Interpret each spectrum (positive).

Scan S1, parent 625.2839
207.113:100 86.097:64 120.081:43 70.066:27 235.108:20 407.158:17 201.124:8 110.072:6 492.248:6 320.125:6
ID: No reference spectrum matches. No formula scored well. By mass alone: 120.081 C8H10N+, 86.097 C5H12N+, 70.066 C4H8N+. Possible markers: 120.081 (phenylalanine immonium), 86.097 (leucine or isoleucine immonium), 70.066 (proline immonium). Retention time: 2.7 min.

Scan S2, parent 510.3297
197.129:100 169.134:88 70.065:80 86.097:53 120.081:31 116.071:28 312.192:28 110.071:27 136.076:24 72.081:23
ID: Likely CC(C)C(N)C(=O)NC(C(=O)N1CCCC1C(=O)NC(C(=O)N1CCCC1C(=O)O)C(C)C)C(C)C or a close isomer (C25H43N5O6, [M+H]+). Estimated probability 0.71. Retention time: 2.8 min.
Structure candidates for C25H43N5O6 [M+H]+, most likely first: CC(C)C(N)C(=O)NC(C(=O)N1CCCC1C(=O)NC(C(=O)N1CCCC1C(=O)O)C(C)C)C(C)C 71% | none of these 29%
Assigned peaks: m/z 312.192 C15H26N3O4+ | m/z 197.129 C10H17N2O2+ | m/z 169.134 C9H17N2O+ | m/z 136.076 C8H10NO+ | m/z 120.081 C8H10N+ | m/z 116.071 C5H10NO2+ | m/z 110.071 C5H8N3+ | m/z 86.097 C5H12N+ | m/z 72.081 C4H10N+ | m/z 70.065 C4H8N+

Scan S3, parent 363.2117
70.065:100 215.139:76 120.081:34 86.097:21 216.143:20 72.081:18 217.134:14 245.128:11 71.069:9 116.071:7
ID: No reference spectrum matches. Candidate ion formulas, none certain: C16H31N2O7+ (72% of fragment height). By mass alone: 120.081 C8H10N+, 116.071 C5H10NO2+, 86.097 C5H12N+, 72.081 C4H10N+, 70.065 C4H8N+. Possible markers: 120.081 (phenylalanine immonium), 86.097 (leucine or isoleucine immonium), 70.065 (proline immonium). Retention time: 2.8 min.

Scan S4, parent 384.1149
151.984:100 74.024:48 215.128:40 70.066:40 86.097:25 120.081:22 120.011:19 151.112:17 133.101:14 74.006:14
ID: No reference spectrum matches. Candidate ion formulas, none certain: C14H26NO7S2+ (93% of fragment height). By mass alone: 151.112 C10H15O+, 133.101 C10H13+, 120.081 C8H10N+, 86.097 C5H12N+, 74.024 C2H4NO2+, 70.066 C4H8N+. Possible markers: 120.081 (phenylalanine immonium), 86.097 (leucine or isoleucine immonium), 70.066 (proline immonium). Retention time: 2.8 min.

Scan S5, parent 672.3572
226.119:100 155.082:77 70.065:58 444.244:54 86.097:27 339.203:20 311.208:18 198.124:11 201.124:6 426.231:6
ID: Tentative composition C29H50N7O11+. Estimated probability 0.62. Retention time: 2.8 min.
Assigned peaks: m/z 426.231 C14H32N7O8+ | m/z 339.203 C16H27N4O4+ | m/z 226.119 C10H16N3O3+ | m/z 201.124 C9H17N2O3+ | m/z 198.124 C9H16N3O2+ | m/z 155.082 C7H11N2O2+ | m/z 86.097 C5H12N+ | m/z 70.065 C4H8N+

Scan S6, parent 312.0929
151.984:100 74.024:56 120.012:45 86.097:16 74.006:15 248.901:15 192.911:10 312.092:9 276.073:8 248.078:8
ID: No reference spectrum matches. Candidate ion formulas, none certain: C11H22NO5S2+ (76% of fragment height). The first would be C11H21NO5S2 as [M+H]+. Assuming C11H22NO5S2+: main product ions: 276.073 C11H18NO3S2+, 248.078 C10H18NO2S2+, 151.984 C3H6NO2S2+, 120.012 C3H6NO2S+, 86.097 C5H12N+, 74.024 C2H4NO2+, 74.006 C2H4NS+. Retention time: 2.9 min.

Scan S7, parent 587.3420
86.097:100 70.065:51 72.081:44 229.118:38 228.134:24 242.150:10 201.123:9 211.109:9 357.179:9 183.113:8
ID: Tentative composition C26H47N6O9+. Estimated probability 0.61. Retention time: 2.9 min.
Assigned peaks: m/z 242.150 C11H20N3O3+ | m/z 229.118 C10H17N2O4+ | m/z 228.134 C10H18N3O3+ | m/z 211.109 C10H15N2O3+ | m/z 201.123 C9H17N2O3+ | m/z 183.113 C9H15N2O2+ | m/z 86.097 C5H12N+ | m/z 72.081 C4H10N+ | m/z 70.065 C4H8N+

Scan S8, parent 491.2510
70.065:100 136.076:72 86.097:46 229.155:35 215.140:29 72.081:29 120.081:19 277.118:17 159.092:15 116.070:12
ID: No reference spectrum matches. No formula scored well. By mass alone: 159.092 C10H11N2+, 136.076 C8H10NO+, 120.081 C8H10N+, 116.070 C5H10NO2+, 86.097 C5H12N+, 72.081 C4H10N+, 70.065 C4H8N+. Possible markers: 136.076 (tyrosine immonium), 120.081 (phenylalanine immonium), 86.097 (leucine or isoleucine immonium). Retention time: 3.0 min.

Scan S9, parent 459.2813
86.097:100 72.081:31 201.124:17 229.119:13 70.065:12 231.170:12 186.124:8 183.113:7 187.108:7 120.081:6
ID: [M+H]+ of C21H38N4O7; a weak lead is CCC(C)C(N)C(=O)NC(CC(C)C)C(=O)NC(CC(=O)O)C(=O)NC(C(=O)O)C(C)C or something close to it. Estimated probability 0.52. Retention time: 3.0 min.
Assigned peaks: m/z 231.170 C11H23N2O3+ | m/z 229.119 C10H17N2O4+ | m/z 201.124 C9H17N2O3+ | m/z 187.108 C8H15N2O3+ | m/z 186.124 C8H16N3O2+ | m/z 183.113 C9H15N2O2+ | m/z 120.081 C8H10N+ | m/z 86.097 C5H12N+ | m/z 72.081 C4H10N+ | m/z 70.065 C4H8N+

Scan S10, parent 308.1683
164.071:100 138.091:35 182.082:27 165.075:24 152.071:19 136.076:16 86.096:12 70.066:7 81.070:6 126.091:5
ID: Tentative composition C16H23N2O4+. What was isolated is the M+1 isotope of that ion. Estimated probability 0.78. Retention time: 3.0 min.

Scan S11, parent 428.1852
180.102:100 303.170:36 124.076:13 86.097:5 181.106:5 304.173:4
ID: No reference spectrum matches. Candidate ion formulas, none certain: C19H30N3O6S+ (96% of fragment height). By mass alone: 124.076 C7H10NO+, 86.097 C5H12N+. Retention time: 3.2 min.

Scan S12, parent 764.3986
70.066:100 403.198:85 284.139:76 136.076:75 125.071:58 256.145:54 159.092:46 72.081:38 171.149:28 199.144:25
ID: Likely CC(C)C(N)C(=O)NC(C(=O)NC(Cc1ccc(O)cc1)C(=O)N1CCCC1C(=O)NC(Cc1c[nH]c2ccccc12)C(=O)NC(C(=O)O)C(C)O)C(C)C or a close isomer (C39H53N7O9, [M+H]+). Estimated probability 0.78. Retention time: 3.4 min.
Structure candidates for C39H53N7O9 [M+H]+, most likely first: CC(C)C(N)C(=O)NC(C(=O)NC(Cc1ccc(O)cc1)C(=O)N1CCCC1C(=O)NC(Cc1c[nH]c2ccccc12)C(=O)NC(C(=O)O)C(C)O)C(C)C 78% | none of these 22%
Assigned peaks: m/z 284.139 C16H18N3O2+ | m/z 256.145 C15H18N3O+ | m/z 199.144 C10H19N2O2+ | m/z 171.149 C9H19N2O+ | m/z 159.092 C10H11N2+ | m/z 136.076 C8H10NO+ | m/z 125.071 C6H9N2O+ | m/z 72.081 C4H10N+ | m/z 70.066 C4H8N+

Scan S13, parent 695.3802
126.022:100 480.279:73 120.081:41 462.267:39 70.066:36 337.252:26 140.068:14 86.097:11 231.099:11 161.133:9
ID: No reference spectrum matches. No formula scored well. By mass alone: 161.133 C12H17+, 120.081 C8H10N+, 86.097 C5H12N+, 70.066 C4H8N+. Possible markers: 120.081 (phenylalanine immonium), 70.066 (proline immonium). Retention time: 3.5 min.

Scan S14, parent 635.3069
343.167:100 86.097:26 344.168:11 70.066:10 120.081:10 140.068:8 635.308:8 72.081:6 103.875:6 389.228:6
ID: Tentative composition C34H43N4O8+. Estimated probability 0.70. Retention time: 3.6 min.
Assigned peaks: m/z 635.308 C34H43N4O8+ precursor | m/z 343.167 C19H23N2O4+ | m/z 120.081 C8H10N+ | m/z 86.097 C5H12N+ | m/z 72.081 C4H10N+ | m/z 70.066 C4H8N+

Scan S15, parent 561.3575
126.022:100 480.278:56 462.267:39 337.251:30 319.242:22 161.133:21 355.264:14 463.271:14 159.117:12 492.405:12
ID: Tentative composition C28H53N2O7S+. Estimated probability 0.68. Retention time: 3.7 min.
Structure candidates for C28H49NO7S [M+NH4]+, most likely first: CCC1C(O)C2C3CCC(C(C)CCC(=O)NCCS(=O)(=O)O)C3(C)CC(O)C2C2(C)CCC(O)CC12 10% | COC1(OC)CCC2(C)C(CC(O)C3C2CCC2(C)C(C(C)CCC(=O)NCCS(=O)(=O)O)CCC32)C1 (in silico) 6% | none of these 84%
Assigned peaks: m/z 480.278 C26H42NO5S+ (loss of C2H11NO2) | m/z 462.267 C26H40NO4S+ (loss of C2H13NO3) | m/z 337.251 C16H37N2O3S+ | m/z 319.242 C16H35N2O2S+ | m/z 161.133 C12H17+ | m/z 159.117 C12H15+ | m/z 126.022 C2H8NO3S+

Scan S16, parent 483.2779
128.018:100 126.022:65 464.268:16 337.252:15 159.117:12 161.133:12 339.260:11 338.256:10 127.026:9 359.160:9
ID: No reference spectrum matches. No formula scored well. By mass alone: 161.133 C12H17+, 159.117 C12H15+. Retention time: 3.8 min.

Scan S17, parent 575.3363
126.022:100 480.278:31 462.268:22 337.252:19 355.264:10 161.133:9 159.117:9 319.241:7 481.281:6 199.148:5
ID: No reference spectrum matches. No formula scored well. By mass alone: 161.133 C12H17+, 159.117 C12H15+. Retention time: 3.8 min.

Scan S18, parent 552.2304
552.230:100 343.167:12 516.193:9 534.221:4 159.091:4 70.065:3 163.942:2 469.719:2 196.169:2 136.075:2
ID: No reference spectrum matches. No formula scored well. Mass differences fit H2O to 534.221. By mass alone: 70.065 C4H8N+. Possible markers: 70.065 (proline immonium). Retention time: 3.9 min.

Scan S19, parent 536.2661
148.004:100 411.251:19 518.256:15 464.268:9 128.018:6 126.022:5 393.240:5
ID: [M+Na]+ of C26H43NO7S; a weak lead is CC(CCC(=O)NCCS(=O)(=O)O)C1CCC2C3C(O)CC4CC(O)CCC4(C)C3CC(=O)C12C or something close to it. Estimated probability 0.62. Retention time: 3.9 min.
Assigned peaks: m/z 518.256 C26H41NNaO6S+ (loss of H2O) | m/z 464.268 C22H42NO7S+ (loss of C4HNa) | m/z 411.251 C24H36NaO4+ | m/z 148.004 C2H7NNaO3S+ | m/z 126.022 C2H8NO3S+

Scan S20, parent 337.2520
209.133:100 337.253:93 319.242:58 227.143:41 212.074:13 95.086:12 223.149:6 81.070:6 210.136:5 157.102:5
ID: Tentative composition C24H33O+. Estimated probability 0.84. Retention time: 4.2 min.
Assigned peaks: m/z 337.253 C24H33O+ precursor | m/z 319.242 C24H31+ (loss of H2O) | m/z 227.143 C16H19O+ | m/z 223.149 C17H19+ | m/z 209.133 C16H17+ | m/z 157.102 C12H13+ | m/z 95.086 C7H11+ | m/z 81.070 C6H9+

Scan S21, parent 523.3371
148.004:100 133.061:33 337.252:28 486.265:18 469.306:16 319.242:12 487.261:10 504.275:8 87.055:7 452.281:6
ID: Likely Asn-CA, CC(CCC(=O)NC(CC(N)=O)C(=O)O)C1CCC2C3C(O)CC4CC(O)CCC4(C)C3CC(O)C12C or a close isomer (C28H46N2O7, [M+H]+). Estimated probability 0.84. Retention time: 4.3 min.
Structure candidates for C28H46N2O7 [M+H]+, most likely first: Asn-CA, CC(CCC(=O)NC(CC(N)=O)C(=O)O)C1CCC2C3C(O)CC4CC(O)CCC4(C)C3CC(O)C12C 24% | none of these 76%
Assigned peaks: m/z 469.306 C28H41N2O4+ (loss of 3 H2O) | m/z 452.281 C28H38NO4+ (loss of H9NO3) | m/z 133.061 C4H9N2O3+ | m/z 87.055 C3H7N2O+

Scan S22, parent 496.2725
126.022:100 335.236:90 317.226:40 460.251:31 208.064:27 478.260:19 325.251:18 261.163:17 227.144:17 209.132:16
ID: Likely CC(CCC(=O)NCCS(=O)(=O)O)C1CCC2C3C(O)CC4CC(=O)CCC4(C)C3CC(O)C12C or a close isomer (C26H43NO7S, [M+H-H2O]+). Estimated probability 0.83. Retention time: 4.3 min.
Structure candidates, most likely first: CC(CCC(=O)NCCS(=O)(=O)O)C1CCC2C3C(O)CC4CC(=O)CCC4(C)C3CC(O)C12C as [M+H-H2O]+ 19% | CC(CCC(=O)NCCS(=O)(=O)O)C1CCC2C3CCC4CC(=O)CCC4(C)C3=CC(O)C12C as [M+H]+ (in silico) 11% | none of these 70%
Assigned peaks: m/z 460.251 C26H38NO4S+ (loss of 2 H2O) | m/z 335.236 C24H31O+ | m/z 317.226 C24H29+ | m/z 261.163 C20H21+ | m/z 227.144 C16H19O+ | m/z 209.132 C16H17+ | m/z 208.064 C7H14NO4S+ | m/z 126.022 C2H8NO3S+

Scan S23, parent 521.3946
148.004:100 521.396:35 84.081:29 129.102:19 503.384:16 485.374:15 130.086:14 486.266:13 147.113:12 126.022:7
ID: Tentative composition C30H53N2O5+. Retention time: 4.5 min.

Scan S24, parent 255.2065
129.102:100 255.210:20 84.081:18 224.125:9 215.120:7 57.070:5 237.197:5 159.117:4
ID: Ion formula C14H27N2O2+; adduct and structure open. A better scan would help confirm this. Estimated probability 0.94. Retention time: 4.6 min.
Assigned peaks: m/z 237.197 C14H25N2O+ (loss of H2O) | m/z 159.117 C12H15+ (loss of C2H12N2O2) | m/z 129.102 C6H13N2O+ | m/z 84.081 C5H10N+ | m/z 57.070 C4H9+

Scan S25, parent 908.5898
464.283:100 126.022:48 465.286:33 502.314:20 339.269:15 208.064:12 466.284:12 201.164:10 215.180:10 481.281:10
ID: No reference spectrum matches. No formula scored well. Retention time: 4.6 min.

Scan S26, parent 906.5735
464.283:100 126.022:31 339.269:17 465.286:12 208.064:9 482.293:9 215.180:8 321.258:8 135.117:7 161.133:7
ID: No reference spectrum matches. No formula scored well. By mass alone: 161.133 C12H17+, 135.117 C10H15+. Retention time: 4.6 min.

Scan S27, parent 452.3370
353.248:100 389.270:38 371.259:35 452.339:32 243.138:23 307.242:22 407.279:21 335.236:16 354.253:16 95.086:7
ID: C26H46NO5+; most likely C26H42O5 as [M+NH4]+. No structure assigned. Estimated probability 0.84. Retention time: 4.6 min.
Structure candidates for C26H42O5 [M+NH4]+, most likely first: CCOC(=O)CCC(C)C1CCC2C3C(O)CC4CC(O)CCC4(C)C3CC(=O)C12C (in silico) 19% | COC(=O)CCC(C)C1CCC2C3C(OC)CC4CC(O)CCC4(C)C3CC(=O)C12C 3% | none of these 78%
Assigned peaks: m/z 452.339 C26H46NO5+ precursor | m/z 407.279 C24H39O5+ (loss of C2H7N) | m/z 389.270 C24H37O4+ (loss of C2H9NO) | m/z 371.259 C24H35O3+ (loss of C2H11NO2) | m/z 353.248 C24H33O2+ (loss of C2H13NO3) | m/z 335.236 C24H31O+ | m/z 307.242 C23H31+ | m/z 243.138 C16H19O2+ | m/z 95.086 C7H11+

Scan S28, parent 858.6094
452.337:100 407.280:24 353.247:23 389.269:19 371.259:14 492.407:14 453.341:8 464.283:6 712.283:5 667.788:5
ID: Tentative composition C50H84NO10+. Another ion of the same compound would help confirm this. Estimated probability 0.57. Retention time: 4.7 min.
Assigned peaks: m/z 452.337 C26H46NO5+ | m/z 407.280 C24H39O5+ | m/z 389.269 C24H37O4+ | m/z 371.259 C24H35O3+ | m/z 353.247 C24H33O2+

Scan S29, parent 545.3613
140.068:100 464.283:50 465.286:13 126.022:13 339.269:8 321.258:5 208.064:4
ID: Tentative composition C28H53N2O6S+. Some main peaks are unassigned, so the spectrum may be mixed. Retention time: 4.7 min.

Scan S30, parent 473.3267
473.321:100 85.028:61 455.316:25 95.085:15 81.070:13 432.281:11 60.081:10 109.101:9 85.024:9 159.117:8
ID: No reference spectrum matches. No formula scored well. Mass differences fit H2O to 455.316. By mass alone: 159.117 C12H15+, 109.101 C8H13+, 95.085 C7H11+, 85.028 C4H5O2+, 81.070 C6H9+, 60.081 C3H10N+. Possible markers: 85.028 (the acylcarnitine marker). Retention time: 4.9 min.

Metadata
Organism or sample type: Mus musculus
Acquired on: Q Exactive
Preparation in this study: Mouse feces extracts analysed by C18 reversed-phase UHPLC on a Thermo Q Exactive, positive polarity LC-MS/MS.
Genotype: Fpr1 knockout
Medium: high-fat diet
Material: feces
Data set: SEED - Fpr1
Tags: Type 2 Diabetes, High Fat Diet, Metabolomics, Fpr1
